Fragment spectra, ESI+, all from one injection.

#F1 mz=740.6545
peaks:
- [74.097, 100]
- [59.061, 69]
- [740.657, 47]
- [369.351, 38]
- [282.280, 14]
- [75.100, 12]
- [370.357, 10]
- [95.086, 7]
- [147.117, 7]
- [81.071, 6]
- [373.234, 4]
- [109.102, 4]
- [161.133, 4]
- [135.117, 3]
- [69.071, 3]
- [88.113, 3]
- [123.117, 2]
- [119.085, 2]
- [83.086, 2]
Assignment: Best ion formula, uncertain: C48H86NO4+. A better scan would help confirm this. tR 11.8 min.

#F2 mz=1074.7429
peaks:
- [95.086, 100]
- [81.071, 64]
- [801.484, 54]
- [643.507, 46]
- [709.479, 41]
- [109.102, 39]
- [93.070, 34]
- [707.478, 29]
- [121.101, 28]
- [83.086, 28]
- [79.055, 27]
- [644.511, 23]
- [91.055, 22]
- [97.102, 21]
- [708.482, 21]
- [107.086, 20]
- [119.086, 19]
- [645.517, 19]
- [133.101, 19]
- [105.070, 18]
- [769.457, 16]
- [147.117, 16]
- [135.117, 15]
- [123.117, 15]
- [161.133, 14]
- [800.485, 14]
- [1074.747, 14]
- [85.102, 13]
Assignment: Small ions: 121.101 C9H13+, 109.102 C8H13+, 95.086 C7H11+, 93.070 C7H9+, 81.071 C6H9+. tR 11.8 min.

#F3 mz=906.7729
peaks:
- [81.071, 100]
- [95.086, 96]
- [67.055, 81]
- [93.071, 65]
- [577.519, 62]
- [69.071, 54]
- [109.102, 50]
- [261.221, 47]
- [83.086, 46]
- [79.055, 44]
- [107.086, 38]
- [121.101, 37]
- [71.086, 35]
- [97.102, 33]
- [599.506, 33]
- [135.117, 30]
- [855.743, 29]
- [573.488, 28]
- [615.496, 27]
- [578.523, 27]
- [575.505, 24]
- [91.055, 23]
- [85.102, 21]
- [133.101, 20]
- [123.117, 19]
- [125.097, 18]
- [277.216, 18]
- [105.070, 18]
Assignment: Fragment formulas: 95.086 C7H11+, 81.071 C6H9+, 67.055 C5H7+. Best ion formula, uncertain: C55H104NO8+. tR 11.8 min.

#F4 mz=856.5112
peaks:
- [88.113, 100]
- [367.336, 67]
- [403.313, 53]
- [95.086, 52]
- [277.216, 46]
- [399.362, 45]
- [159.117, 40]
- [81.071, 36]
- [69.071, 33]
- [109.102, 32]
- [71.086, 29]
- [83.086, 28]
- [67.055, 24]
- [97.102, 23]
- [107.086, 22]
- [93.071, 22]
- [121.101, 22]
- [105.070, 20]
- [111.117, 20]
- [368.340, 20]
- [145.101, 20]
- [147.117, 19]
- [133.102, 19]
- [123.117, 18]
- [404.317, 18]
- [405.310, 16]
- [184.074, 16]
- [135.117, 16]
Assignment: Small ions: 159.117 C12H15+, 95.086 C7H11+, 88.113 C5H14N+, 81.071 C6H9+, 69.071 C5H9+. tR 11.8 min.

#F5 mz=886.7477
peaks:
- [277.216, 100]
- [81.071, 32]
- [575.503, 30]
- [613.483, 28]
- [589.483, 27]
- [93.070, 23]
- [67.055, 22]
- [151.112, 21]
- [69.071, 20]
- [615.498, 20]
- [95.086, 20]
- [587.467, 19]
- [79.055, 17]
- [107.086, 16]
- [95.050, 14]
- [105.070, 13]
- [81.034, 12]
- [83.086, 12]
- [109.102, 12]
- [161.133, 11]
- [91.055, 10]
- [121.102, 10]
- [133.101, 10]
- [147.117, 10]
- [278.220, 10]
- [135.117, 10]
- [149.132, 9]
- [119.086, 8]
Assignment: Best ion formula, uncertain: C55H100NO7+. tR 11.8 min.

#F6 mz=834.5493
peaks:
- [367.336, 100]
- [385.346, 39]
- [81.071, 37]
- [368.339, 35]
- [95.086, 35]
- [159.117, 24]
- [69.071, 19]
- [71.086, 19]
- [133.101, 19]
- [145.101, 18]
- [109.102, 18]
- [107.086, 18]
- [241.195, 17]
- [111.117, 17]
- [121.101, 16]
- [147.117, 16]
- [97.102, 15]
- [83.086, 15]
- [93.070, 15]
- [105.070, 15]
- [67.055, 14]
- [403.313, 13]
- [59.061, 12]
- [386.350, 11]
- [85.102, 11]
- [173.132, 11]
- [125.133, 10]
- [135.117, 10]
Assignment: Small ions: 133.101 C10H13+, 95.086 C7H11+, 81.071 C6H9+, 71.086 C5H11+, 69.071 C5H9+. tR 11.8 min.

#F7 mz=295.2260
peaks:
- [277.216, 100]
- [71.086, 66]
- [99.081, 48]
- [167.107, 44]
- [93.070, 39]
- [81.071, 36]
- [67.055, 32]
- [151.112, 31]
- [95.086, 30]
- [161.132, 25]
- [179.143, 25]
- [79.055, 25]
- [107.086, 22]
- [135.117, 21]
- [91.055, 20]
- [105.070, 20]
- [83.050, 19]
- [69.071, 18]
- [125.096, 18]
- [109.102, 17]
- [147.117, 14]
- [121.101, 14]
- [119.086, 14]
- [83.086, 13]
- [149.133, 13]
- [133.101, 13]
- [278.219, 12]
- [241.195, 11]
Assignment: Precursor loses H2O to 277.216, 3 H2O to 241.195. Likely formula C18H30O3 ([M+H]+, ion C18H31O3+). Likely class: Fatty Acyls. tR 11.8 min.

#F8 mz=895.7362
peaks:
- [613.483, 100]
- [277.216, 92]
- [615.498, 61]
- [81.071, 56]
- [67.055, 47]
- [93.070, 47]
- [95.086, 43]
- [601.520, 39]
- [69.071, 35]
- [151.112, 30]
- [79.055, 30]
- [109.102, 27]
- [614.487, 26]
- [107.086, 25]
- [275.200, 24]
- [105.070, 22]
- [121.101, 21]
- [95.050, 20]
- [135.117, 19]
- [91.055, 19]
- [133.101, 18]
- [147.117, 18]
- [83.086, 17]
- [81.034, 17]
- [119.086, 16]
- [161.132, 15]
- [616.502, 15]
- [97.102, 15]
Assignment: Best ion formula, uncertain: C55H100NaO7+. tR 11.8 min.

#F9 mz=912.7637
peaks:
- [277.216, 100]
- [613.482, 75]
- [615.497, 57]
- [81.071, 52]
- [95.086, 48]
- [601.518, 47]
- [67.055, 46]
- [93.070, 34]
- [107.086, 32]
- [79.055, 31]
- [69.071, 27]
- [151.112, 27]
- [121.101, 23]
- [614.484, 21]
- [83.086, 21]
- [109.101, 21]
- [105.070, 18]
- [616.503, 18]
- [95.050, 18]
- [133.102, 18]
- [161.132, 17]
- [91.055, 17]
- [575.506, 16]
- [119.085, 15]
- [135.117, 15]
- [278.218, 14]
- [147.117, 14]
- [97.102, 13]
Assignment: Main product ions: 615.497 C39H67O5+, 613.482 C39H65O5+, 601.518 C39H69O4+, 277.216 C18H29O2+, 95.086 C7H11+, 81.071 C6H9+. Best ion formula, uncertain: C57H102NO7+. tR 11.8 min.

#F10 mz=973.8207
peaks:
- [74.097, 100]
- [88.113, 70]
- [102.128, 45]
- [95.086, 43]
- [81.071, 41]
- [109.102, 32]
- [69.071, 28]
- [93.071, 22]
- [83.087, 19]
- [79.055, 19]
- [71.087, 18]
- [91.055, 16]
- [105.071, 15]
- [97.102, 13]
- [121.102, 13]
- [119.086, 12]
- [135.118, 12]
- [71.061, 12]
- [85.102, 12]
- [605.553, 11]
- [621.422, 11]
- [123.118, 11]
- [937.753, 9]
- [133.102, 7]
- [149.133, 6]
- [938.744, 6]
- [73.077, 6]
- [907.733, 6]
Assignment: Small ions: 102.128 C6H16N+, 95.086 C7H11+, 88.113 C5H14N+, 81.071 C6H9+, 74.097 C4H12N+. tR 11.8 min.

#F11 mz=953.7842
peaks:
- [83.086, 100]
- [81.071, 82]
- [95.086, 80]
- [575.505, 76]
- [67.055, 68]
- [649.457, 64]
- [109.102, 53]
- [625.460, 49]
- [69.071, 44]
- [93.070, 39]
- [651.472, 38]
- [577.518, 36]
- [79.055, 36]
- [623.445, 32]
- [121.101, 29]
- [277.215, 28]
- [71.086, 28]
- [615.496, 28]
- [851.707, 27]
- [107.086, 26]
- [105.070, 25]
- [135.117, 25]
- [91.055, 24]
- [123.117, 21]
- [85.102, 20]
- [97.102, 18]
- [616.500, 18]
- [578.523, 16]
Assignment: Best ion formula, uncertain: C59H105N2O7+. Another ion of the same compound would help confirm this. tR 11.8 min.

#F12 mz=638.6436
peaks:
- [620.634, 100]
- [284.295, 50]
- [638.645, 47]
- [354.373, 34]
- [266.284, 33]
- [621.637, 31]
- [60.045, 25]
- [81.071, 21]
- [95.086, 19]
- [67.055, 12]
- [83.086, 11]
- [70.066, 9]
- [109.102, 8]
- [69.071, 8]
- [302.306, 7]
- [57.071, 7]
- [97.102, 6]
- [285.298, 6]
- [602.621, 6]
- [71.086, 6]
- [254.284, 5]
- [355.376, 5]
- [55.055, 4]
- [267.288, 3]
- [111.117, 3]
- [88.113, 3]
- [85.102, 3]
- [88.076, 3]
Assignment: Precursor loses H2O to 620.634. Tentatively the lipid Cer 41:0;O2 (C41H83NO3, [M+H]+). tR 11.8 min.

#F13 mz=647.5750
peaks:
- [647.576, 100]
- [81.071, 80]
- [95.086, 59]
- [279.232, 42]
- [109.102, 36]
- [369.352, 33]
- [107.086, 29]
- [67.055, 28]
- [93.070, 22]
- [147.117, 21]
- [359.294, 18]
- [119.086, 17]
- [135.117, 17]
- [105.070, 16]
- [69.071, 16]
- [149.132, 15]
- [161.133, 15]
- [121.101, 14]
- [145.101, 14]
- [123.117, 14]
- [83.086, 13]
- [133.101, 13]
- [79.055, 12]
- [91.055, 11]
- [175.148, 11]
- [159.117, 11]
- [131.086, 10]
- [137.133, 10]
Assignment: Tentatively the lipid CE 18:3 (C45H74O2, [M+H]+). tR 11.8 min.

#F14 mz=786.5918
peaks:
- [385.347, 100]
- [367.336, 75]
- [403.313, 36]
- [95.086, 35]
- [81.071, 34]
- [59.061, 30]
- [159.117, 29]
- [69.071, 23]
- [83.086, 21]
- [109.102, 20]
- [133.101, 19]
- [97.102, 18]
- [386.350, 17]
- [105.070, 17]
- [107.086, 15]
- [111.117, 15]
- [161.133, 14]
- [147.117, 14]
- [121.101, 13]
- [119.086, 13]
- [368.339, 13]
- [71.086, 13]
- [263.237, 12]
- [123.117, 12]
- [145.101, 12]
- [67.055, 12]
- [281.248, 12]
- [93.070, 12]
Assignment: Small ions: 95.086 C7H11+, 83.086 C6H11+, 81.071 C6H9+, 69.071 C5H9+, 59.061 C2H7N2+. tR 11.8 min.

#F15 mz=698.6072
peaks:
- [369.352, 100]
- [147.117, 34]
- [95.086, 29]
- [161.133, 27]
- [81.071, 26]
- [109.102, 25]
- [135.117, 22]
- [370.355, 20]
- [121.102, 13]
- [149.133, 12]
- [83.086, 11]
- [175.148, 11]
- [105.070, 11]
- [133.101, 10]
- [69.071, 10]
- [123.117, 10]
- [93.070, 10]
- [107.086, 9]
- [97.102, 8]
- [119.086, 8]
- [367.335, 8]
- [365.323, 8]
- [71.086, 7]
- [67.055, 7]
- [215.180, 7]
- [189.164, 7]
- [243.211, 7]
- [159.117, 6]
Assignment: Likely formula C45H76O4 ([M+NH4]+, ion C45H80NO4+). tR 11.8 min.

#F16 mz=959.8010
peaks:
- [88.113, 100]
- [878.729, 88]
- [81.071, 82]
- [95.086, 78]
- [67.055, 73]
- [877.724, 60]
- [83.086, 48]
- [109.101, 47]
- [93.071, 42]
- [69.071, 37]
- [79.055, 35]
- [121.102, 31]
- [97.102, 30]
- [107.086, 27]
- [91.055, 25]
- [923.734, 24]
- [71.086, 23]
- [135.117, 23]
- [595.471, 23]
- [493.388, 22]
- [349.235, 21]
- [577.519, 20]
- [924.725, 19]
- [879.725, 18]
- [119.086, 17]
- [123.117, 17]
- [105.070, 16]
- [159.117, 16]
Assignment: Best ion formula, uncertain: C58H107N2O8+. Another ion of the same compound would help confirm this. tR 11.8 min.

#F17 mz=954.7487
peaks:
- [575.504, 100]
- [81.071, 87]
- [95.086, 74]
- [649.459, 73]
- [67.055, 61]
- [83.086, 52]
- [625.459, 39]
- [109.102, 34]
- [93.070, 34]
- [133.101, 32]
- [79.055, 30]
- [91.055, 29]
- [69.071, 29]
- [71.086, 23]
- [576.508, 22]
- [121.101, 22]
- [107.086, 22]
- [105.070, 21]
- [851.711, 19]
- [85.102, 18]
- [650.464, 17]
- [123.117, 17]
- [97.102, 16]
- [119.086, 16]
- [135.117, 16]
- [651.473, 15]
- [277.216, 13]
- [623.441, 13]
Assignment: Small ions: 109.102 C8H13+, 95.086 C7H11+, 83.086 C6H11+, 81.071 C6H9+, 67.055 C5H7+. tR 11.8 min.

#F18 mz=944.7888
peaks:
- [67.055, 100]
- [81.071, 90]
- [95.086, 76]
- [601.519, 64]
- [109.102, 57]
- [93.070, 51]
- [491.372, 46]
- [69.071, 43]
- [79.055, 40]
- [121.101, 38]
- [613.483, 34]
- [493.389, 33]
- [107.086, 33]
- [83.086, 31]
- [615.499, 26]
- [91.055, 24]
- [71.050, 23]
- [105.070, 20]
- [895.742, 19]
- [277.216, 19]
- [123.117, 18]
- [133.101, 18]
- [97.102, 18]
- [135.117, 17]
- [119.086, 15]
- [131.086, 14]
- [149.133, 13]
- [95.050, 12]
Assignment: Small ions: 109.102 C8H13+, 95.086 C7H11+, 93.070 C7H9+, 81.071 C6H9+, 67.055 C5H7+. tR 11.8 min.

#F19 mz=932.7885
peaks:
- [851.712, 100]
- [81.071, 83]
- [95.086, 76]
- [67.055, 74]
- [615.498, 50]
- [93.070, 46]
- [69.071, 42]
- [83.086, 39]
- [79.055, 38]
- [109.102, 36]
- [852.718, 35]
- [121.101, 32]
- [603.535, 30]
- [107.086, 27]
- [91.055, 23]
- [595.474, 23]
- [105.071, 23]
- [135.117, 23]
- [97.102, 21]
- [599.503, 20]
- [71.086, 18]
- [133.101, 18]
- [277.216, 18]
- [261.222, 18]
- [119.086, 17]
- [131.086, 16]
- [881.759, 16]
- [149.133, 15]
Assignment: Best ion formula, uncertain: C57H106NO8+. tR 11.8 min.

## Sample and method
Organism or sample type: Homo sapiens
Run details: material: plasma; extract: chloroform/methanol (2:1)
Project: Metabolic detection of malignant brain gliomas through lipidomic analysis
